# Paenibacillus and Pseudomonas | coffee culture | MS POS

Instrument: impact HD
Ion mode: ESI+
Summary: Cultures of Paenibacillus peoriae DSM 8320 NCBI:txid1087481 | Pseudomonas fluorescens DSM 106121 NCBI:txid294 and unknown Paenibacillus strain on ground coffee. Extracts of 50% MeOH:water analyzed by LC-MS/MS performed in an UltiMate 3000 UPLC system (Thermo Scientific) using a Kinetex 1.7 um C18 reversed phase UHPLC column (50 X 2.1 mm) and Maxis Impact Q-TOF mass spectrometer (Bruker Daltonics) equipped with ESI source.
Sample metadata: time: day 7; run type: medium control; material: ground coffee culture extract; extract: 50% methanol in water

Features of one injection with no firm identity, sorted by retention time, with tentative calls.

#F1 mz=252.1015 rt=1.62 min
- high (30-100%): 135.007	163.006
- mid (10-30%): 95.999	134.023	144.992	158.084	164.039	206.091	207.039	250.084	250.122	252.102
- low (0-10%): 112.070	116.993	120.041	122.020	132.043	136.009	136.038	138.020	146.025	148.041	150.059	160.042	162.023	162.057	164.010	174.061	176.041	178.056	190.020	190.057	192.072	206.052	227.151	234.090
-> Ranked ion formulas (unconfirmed): C8H18N3O4S+ 0.29.

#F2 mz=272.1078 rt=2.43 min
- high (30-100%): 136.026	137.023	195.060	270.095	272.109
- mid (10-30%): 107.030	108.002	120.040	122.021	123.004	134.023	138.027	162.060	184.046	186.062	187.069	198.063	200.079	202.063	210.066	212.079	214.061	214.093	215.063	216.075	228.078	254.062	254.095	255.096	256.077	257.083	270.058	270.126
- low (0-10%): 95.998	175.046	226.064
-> Mass differences fit H2O to 254.095.

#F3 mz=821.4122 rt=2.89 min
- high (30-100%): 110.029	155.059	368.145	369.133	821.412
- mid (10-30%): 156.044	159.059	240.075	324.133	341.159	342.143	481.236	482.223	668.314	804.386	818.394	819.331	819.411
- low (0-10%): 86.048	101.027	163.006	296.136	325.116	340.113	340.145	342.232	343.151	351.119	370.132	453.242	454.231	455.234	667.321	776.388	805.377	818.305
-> Mass differences fit NH3 to 804.386.

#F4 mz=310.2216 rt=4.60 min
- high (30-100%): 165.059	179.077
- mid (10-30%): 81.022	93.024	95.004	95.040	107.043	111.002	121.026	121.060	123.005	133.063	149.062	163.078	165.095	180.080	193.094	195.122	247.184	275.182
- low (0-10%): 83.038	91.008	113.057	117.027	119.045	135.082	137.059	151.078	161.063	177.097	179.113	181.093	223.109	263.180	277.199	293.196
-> Mass differences fit H2O + NH3 to 275.182. By mass alone: 135.082 C9H11O+.

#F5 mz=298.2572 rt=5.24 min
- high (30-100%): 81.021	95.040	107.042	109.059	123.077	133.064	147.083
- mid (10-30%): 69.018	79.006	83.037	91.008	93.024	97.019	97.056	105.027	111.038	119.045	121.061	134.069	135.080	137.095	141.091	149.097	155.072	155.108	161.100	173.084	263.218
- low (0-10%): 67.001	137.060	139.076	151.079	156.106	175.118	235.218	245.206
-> Mass differences fit H2O + NH3 to 263.218.

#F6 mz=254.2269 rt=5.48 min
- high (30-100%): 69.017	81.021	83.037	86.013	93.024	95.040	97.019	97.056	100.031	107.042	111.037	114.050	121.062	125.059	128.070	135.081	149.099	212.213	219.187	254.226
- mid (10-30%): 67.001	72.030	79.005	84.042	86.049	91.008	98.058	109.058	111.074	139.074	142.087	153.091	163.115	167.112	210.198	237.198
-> Not annotated.

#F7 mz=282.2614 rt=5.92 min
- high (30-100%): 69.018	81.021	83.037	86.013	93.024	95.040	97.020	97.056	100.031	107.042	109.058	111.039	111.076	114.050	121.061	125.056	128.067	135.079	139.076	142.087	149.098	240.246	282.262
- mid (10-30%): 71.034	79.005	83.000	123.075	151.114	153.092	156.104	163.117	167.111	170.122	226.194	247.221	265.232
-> Unassigned.
